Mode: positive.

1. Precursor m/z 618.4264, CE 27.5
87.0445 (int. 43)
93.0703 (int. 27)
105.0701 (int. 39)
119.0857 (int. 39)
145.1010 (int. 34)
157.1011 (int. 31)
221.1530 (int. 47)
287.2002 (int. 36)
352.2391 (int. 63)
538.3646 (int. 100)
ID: Small ions: 157.1011 C12H13+, 145.1010 C11H13+, 119.0857 C9H11+, 105.0701 C8H9+, 93.0703 C7H9+, 87.0445 C4H7O2+. Candidate ion formulas, none certain: C38H56N3O4+, score 0.18. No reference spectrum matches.

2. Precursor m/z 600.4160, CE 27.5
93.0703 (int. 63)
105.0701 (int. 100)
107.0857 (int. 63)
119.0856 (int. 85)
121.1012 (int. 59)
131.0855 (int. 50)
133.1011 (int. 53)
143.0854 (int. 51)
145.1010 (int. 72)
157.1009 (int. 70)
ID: Small ions: 157.1009 C12H13+, 145.1010 C11H13+, 143.0854 C11H11+, 133.1011 C10H13+, 131.0855 C10H11+, 121.1012 C9H13+, 119.0856 C9H11+, 107.0857 C8H11+, 105.0701 C8H9+, 93.0703 C7H9+. Candidate ion formulas, none certain: C36H59NO4P+, score 0.16. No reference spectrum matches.

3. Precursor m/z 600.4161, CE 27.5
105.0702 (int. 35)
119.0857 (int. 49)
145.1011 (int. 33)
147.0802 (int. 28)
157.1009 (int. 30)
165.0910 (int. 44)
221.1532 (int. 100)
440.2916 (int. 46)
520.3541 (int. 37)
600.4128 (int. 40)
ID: Small ions: 157.1009 C12H13+, 145.1011 C11H13+, 119.0857 C9H11+, 105.0702 C8H9+. Candidate ion formulas, none certain: C36H59NO4P+, score 0.16. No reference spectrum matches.

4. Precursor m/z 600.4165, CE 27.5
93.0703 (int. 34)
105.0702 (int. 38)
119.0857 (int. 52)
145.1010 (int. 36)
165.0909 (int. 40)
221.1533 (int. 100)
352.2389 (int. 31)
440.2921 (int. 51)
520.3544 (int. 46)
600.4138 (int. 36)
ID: Small ions: 145.1010 C11H13+, 119.0857 C9H11+, 105.0702 C8H9+, 93.0703 C7H9+. Candidate ion formulas, none certain: C36H59NO4P+, score 0.25. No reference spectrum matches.

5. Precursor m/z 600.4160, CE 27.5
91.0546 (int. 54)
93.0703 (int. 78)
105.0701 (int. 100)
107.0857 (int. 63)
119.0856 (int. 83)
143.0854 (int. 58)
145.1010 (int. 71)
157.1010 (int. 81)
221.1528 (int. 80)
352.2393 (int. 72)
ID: Small ions: 157.1010 C12H13+, 145.1010 C11H13+, 143.0854 C11H11+, 119.0856 C9H11+, 107.0857 C8H11+, 105.0701 C8H9+, 93.0703 C7H9+, 91.0546 C7H7+. Possible markers: 91.0546 (benzyl or tropylium). Formula: undetermined. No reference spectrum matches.

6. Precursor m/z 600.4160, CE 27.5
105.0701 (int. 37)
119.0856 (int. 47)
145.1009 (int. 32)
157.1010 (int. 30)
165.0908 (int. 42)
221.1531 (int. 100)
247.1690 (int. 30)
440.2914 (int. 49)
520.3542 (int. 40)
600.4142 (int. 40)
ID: Small ions: 157.1010 C12H13+, 145.1009 C11H13+, 119.0856 C9H11+, 105.0701 C8H9+. Candidate ion formulas, none certain: C36H59NO4P+, score 0.15. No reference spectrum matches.

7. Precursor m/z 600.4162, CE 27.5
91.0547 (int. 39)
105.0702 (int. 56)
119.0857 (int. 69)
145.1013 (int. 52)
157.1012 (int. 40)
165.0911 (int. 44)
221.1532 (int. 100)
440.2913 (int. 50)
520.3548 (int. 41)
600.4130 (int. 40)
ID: Small ions: 157.1012 C12H13+, 145.1013 C11H13+, 119.0857 C9H11+, 105.0702 C8H9+, 91.0547 C7H7+. Possible markers: 91.0547 (benzyl or tropylium). Candidate ion formulas, none certain: C36H59NO4P+, score 0.19. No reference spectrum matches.

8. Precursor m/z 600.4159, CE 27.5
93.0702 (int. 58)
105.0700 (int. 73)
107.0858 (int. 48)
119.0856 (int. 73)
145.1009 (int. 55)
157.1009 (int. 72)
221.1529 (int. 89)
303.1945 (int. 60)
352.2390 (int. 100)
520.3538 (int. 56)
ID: Small ions: 157.1009 C12H13+, 145.1009 C11H13+, 119.0856 C9H11+, 107.0858 C8H11+, 105.0700 C8H9+, 93.0702 C7H9+. Formula: undetermined. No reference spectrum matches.

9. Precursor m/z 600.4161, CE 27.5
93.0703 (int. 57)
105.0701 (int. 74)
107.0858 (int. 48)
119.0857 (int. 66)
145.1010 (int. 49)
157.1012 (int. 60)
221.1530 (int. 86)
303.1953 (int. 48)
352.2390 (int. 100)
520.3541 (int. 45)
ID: Small ions: 157.1012 C12H13+, 145.1010 C11H13+, 119.0857 C9H11+, 107.0858 C8H11+, 105.0701 C8H9+, 93.0703 C7H9+. Formula: undetermined. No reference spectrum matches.

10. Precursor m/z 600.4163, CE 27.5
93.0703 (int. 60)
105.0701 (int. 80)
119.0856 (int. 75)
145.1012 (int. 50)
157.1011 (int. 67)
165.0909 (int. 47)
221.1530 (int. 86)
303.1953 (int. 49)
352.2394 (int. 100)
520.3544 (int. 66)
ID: Small ions: 157.1011 C12H13+, 145.1012 C11H13+, 119.0856 C9H11+, 105.0701 C8H9+, 93.0703 C7H9+. Candidate ion formulas, none certain: C36H59NO4P+, score 0.18. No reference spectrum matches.

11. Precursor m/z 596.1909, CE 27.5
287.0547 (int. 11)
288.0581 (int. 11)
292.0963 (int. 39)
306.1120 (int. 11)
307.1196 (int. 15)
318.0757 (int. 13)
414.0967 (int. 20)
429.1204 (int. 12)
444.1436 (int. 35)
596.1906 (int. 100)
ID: Candidate ion formulas, none certain: C34H30NO9+, score 0.57. Under C34H30NO9+: fragments: 444.1436 C26H22NO6+, 414.0967 C24H16NO6+, 318.0757 C19H12NO4+, 306.1120 C19H16NO3+, 292.0963 C18H14NO3+, 287.0547 C15H11O6+. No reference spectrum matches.

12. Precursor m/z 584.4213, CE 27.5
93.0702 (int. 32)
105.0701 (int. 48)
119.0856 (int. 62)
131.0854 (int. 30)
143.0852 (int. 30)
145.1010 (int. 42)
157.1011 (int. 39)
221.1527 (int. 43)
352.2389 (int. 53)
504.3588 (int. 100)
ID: Small ions: 157.1011 C12H13+, 145.1010 C11H13+, 143.0852 C11H11+, 131.0854 C10H11+, 119.0856 C9H11+, 105.0701 C8H9+, 93.0702 C7H9+. Formula: undetermined. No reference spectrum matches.

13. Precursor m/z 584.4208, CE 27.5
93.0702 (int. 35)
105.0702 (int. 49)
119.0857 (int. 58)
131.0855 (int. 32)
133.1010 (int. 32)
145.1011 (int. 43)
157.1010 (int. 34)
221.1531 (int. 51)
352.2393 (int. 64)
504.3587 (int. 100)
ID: Small ions: 157.1010 C12H13+, 145.1011 C11H13+, 133.1010 C10H13+, 131.0855 C10H11+, 119.0857 C9H11+, 105.0702 C8H9+, 93.0702 C7H9+. Candidate ion formulas, none certain: C38H54N3O2+, score 0.29. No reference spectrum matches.

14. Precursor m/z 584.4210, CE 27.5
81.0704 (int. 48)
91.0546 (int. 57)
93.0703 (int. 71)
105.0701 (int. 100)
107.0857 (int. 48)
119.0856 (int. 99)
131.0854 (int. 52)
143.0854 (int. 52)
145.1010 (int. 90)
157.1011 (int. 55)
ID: Small ions: 157.1011 C12H13+, 145.1010 C11H13+, 143.0854 C11H11+, 131.0854 C10H11+, 119.0856 C9H11+, 107.0857 C8H11+, 105.0701 C8H9+, 93.0703 C7H9+, 91.0546 C7H7+, 81.0704 C6H9+. Possible markers: 91.0546 (benzyl or tropylium). Candidate ion formulas, none certain: C38H54N3O2+, score 0.09. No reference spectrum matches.

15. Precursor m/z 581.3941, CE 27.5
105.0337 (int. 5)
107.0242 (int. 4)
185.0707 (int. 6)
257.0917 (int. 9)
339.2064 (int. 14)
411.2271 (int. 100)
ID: Candidate ion formulas, none certain: C35H53N2O5+, score 0.47. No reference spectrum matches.

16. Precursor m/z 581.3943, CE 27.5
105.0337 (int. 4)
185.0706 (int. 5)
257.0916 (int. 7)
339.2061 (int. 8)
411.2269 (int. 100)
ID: Candidate ion formulas, none certain: C35H53N2O5+, score 0.46. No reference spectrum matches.

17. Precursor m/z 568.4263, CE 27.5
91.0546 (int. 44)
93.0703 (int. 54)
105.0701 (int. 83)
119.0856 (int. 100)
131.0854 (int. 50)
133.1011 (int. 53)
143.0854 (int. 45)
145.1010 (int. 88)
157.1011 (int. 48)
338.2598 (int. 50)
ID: Small ions: 157.1011 C12H13+, 145.1010 C11H13+, 143.0854 C11H11+, 133.1011 C10H13+, 131.0854 C10H11+, 119.0856 C9H11+, 105.0701 C8H9+, 93.0703 C7H9+, 91.0546 C7H7+. Possible markers: 91.0546 (benzyl or tropylium). Candidate ion formulas, none certain: C36H59NO2P+, score 0.09. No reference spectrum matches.

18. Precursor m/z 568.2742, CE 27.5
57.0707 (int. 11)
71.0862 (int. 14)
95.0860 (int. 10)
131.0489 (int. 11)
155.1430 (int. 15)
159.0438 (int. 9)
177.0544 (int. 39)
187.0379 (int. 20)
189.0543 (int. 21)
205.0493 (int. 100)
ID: Best ion formula, uncertain: C28H42NO11+.
Assigned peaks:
- 57.0707 = C4H9+
- 71.0862 = C5H11+
- 95.0860 = C7H11+
- 131.0489 = C9H7O+
- 155.1430 = C10H19O+
- 159.0438 = C10H7O2+
- 177.0544 = C10H9O3+
- 189.0543 = C11H9O3+
- 205.0493 = C11H9O4+

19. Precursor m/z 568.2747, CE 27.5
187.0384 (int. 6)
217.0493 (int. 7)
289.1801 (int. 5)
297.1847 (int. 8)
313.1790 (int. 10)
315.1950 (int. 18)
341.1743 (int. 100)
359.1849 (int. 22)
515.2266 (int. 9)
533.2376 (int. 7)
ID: Ion C28H42NO11+, likely [M+NH4]+ of C28H38O11; structure open.
Assigned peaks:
- 187.0384 = C11H7O3+
- 217.0493 = C12H9O4+
- 289.1801 = C18H25O3+
- 297.1847 = C20H25O2+
- 313.1790 = C20H25O3+
- 315.1950 = C20H27O3+
- 341.1743 = C21H25O4+
- 359.1849 = C21H27O5+
- 515.2266 = C28H35O9+ loss of 2 H2O + NH3
- 533.2376 = C28H37O10+ loss of H2O + NH3

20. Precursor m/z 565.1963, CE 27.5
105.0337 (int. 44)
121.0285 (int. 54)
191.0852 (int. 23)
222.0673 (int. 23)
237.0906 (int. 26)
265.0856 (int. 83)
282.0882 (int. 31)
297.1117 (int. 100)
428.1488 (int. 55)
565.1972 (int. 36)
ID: Candidate ion formulas, none certain: C33H29N2O7+, score 0.59; C25H33N4O9S+, score 0.11. Under C33H29N2O7+: assigned ions: 428.1488 C26H22NO5+, 297.1117 C18H17O4+, 265.0856 C17H13O3+, 237.0906 C16H13O2+, 191.0852 C15H11+, 121.0285 C7H5O2+, 105.0337 C7H5O+. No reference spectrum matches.

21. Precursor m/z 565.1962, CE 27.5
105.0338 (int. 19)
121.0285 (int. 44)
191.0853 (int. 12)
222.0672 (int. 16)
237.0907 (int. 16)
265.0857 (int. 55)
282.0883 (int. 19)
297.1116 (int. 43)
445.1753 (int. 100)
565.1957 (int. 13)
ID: Candidate ion formulas, none certain: C33H29N2O7+, score 0.26. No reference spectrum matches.

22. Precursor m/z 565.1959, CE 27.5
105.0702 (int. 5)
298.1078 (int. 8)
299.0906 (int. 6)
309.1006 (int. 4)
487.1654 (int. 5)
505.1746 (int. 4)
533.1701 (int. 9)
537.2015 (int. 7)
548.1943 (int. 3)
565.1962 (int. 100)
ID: Neutral losses: CO to 537.2015, CH4O to 533.1701, C2H4O2 to 505.1746. Small ions: 105.0702 C8H9+. Formula: undetermined. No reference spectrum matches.

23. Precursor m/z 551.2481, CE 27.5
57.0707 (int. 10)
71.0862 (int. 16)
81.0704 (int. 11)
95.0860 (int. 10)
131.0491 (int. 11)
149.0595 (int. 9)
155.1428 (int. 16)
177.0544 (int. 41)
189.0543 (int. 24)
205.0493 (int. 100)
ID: Ion C28H39O11+, likely [M+H]+ of C28H38O11; structure open.
Assigned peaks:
- 57.0707 = C4H9+
- 71.0862 = C5H11+
- 81.0704 = C6H9+
- 95.0860 = C7H11+
- 131.0491 = C9H7O+
- 149.0595 = C9H9O2+
- 155.1428 = C10H19O+
- 177.0544 = C10H9O3+
- 189.0543 = C11H9O3+
- 205.0493 = C11H9O4+

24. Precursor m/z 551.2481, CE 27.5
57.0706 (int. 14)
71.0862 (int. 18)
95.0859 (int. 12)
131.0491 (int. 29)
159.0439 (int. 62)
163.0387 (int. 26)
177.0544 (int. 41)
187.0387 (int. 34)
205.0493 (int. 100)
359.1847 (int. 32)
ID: Ion C28H39O11+, likely [M+H]+ of C28H38O11; structure open.
Assigned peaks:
- 57.0706 = C4H9+
- 71.0862 = C5H11+
- 95.0859 = C7H11+
- 131.0491 = C9H7O+
- 159.0439 = C10H7O2+
- 163.0387 = C9H7O3+
- 177.0544 = C10H9O3+
- 187.0387 = C11H7O3+
- 205.0493 = C11H9O4+
- 359.1847 = C21H27O5+

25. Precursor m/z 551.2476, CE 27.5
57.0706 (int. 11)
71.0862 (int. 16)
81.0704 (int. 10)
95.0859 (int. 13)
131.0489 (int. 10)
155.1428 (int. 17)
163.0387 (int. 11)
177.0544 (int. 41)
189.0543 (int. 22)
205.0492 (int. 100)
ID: Ion C28H39O11+, likely [M+H]+ of C28H38O11; structure open.
Assigned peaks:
- 57.0706 = C4H9+
- 71.0862 = C5H11+
- 81.0704 = C6H9+
- 95.0859 = C7H11+
- 131.0489 = C9H7O+
- 155.1428 = C10H19O+
- 163.0387 = C9H7O3+
- 177.0544 = C10H9O3+
- 189.0543 = C11H9O3+
- 205.0492 = C11H9O4+

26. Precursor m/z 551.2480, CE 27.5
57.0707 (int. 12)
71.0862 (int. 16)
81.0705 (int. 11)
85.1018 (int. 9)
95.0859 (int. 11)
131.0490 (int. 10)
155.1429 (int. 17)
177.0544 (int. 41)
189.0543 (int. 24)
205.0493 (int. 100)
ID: Ion C28H39O11+, likely [M+H]+ of C28H38O11; structure open.
Assigned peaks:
- 57.0707 = C4H9+
- 71.0862 = C5H11+
- 81.0705 = C6H9+
- 85.1018 = C6H13+
- 95.0859 = C7H11+
- 131.0490 = C9H7O+
- 155.1429 = C10H19O+
- 177.0544 = C10H9O3+
- 189.0543 = C11H9O3+
- 205.0493 = C11H9O4+

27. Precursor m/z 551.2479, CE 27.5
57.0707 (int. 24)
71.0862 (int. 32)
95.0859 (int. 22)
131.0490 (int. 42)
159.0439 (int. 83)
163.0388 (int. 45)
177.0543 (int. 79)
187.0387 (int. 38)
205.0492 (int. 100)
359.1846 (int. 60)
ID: Ion C28H39O11+, likely [M+H]+ of C28H38O11; structure open.
Assigned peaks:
- 57.0707 = C4H9+
- 71.0862 = C5H11+
- 95.0859 = C7H11+
- 131.0490 = C9H7O+
- 159.0439 = C10H7O2+
- 163.0388 = C9H7O3+
- 177.0543 = C10H9O3+
- 187.0387 = C11H7O3+
- 205.0492 = C11H9O4+
- 359.1846 = C21H27O5+

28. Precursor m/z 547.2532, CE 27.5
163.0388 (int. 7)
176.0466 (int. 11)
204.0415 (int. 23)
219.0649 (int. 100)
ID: Best ion formula, uncertain: C29H39O10+.
Assigned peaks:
- 163.0388 = C9H7O3+
- 176.0466 = C10H8O3+•
- 204.0415 = C11H8O4+•
- 219.0649 = C12H11O4+

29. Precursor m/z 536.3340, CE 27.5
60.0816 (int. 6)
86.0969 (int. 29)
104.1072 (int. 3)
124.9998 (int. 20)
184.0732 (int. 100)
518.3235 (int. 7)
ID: Ion C26H51NO8P+, likely [M+H]+ of C26H50NO8P; structure open. Likely class: Glycerophospholipids.
Assigned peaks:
- 60.0816 = C3H10N+
- 86.0969 = C5H12N+
- 124.9998 = C2H6O4P+
- 184.0732 = C5H15NO4P+
- 518.3235 = C26H49NO7P+ loss of H2O

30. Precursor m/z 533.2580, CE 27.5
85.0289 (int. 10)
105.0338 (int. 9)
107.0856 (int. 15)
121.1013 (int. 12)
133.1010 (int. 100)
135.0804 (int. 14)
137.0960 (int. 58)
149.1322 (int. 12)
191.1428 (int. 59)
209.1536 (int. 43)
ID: Tentatively CC1=CC(=O)CC(C)(C)C1C=CC(C)OC1OC(CO)C(O)C(O)C1OC1OC(CO)C(O)C(O)C1O or a related isomer (C25H40O12, [M+H]+). Likely class: Fatty Acyls.
Assigned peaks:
- 85.0289 = C4H5O2+
- 105.0338 = C7H5O+
- 107.0856 = C8H11+
- 121.1013 = C9H13+
- 133.1010 = C10H13+
- 135.0804 = C9H11O+
- 137.0960 = C9H13O+
- 149.1322 = C11H17+
- 191.1428 = C13H19O+
- 209.1536 = C13H21O2+
Chance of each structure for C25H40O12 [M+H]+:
- 0.12 CC1=CC(=O)CC(C)(C)C1C=CC(C)OC1OC(CO)C(O)C(O)C1OC1OC(CO)C(O)C(O)C1O
- 0.11 CC1=CC(=O)CC(C)(C)C1C=CC(C)OC1OC(COC2OC(CO)C(O)C(O)C2O)C(O)C(O)C1O
- 0.77 none of these

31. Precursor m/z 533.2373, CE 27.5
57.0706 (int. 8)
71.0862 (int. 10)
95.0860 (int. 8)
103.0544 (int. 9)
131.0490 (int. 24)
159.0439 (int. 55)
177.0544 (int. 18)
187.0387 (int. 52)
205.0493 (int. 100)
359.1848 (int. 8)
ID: Best ion formula, uncertain: C28H37O10+.
Assigned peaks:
- 57.0706 = C4H9+
- 71.0862 = C5H11+
- 95.0860 = C7H11+
- 103.0544 = C8H7+
- 131.0490 = C9H7O+
- 159.0439 = C10H7O2+
- 177.0544 = C10H9O3+
- 187.0387 = C11H7O3+
- 205.0493 = C11H9O4+
- 359.1848 = C21H27O5+

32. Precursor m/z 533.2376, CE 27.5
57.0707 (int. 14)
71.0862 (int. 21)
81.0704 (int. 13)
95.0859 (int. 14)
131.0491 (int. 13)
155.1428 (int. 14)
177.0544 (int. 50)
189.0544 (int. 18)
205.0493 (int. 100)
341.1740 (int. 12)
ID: Best ion formula, uncertain: C28H37O10+.
Assigned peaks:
- 57.0707 = C4H9+
- 71.0862 = C5H11+
- 81.0704 = C6H9+
- 95.0859 = C7H11+
- 131.0491 = C9H7O+
- 155.1428 = C10H19O+
- 177.0544 = C10H9O3+
- 189.0544 = C11H9O3+
- 205.0493 = C11H9O4+
- 341.1740 = C21H25O4+

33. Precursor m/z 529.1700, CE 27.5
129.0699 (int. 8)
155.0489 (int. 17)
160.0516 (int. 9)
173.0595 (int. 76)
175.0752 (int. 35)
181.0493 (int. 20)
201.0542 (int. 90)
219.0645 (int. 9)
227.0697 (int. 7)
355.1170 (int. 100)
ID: Best ion formula, uncertain: C27H29O11+.
Assigned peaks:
- 129.0699 = C10H9+
- 155.0489 = C11H7O+
- 173.0595 = C11H9O2+
- 175.0752 = C11H11O2+
- 181.0493 = C9H9O4+
- 201.0542 = C12H9O3+
- 219.0645 = C12H11O4+
- 227.0697 = C14H11O3+
- 355.1170 = C20H19O6+
Chance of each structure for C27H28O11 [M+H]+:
- 0.09 CC=Cc1cc2c(c(OC(C)=O)c1OC)OC(c1ccc(OC(C)=O)c(OC(C)=O)c1OC)C2C(=O)OC
- 0.03 CC1(CO)C=Cc2c(ccc(C(=O)C=Cc3ccc4c(c3)OCO4)c2OC2OC(CO)C(O)C(O)C2O)O1 (in silico)
- 0.88 none of these

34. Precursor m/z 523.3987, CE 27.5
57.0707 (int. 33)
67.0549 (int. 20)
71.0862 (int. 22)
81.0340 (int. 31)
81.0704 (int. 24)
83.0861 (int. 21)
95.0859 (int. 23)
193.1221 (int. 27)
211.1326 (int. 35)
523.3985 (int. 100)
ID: Best ion formula, uncertain: C31H55O6+.
Assigned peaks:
- 57.0707 = C4H9+
- 67.0549 = C5H7+
- 71.0862 = C5H11+
- 81.0340 = C5H5O+
- 81.0704 = C6H9+
- 83.0861 = C6H11+
- 95.0859 = C7H11+
- 193.1221 = C12H17O2+
- 211.1326 = C12H19O3+
- 523.3985 = C31H55O6+ (precursor)

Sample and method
Study organism: Houttuynia cordata
Acquired on: Q Exactive
Data set: Reference metabolome of Houttuynia cordata, several tissues, redundant spectra removed
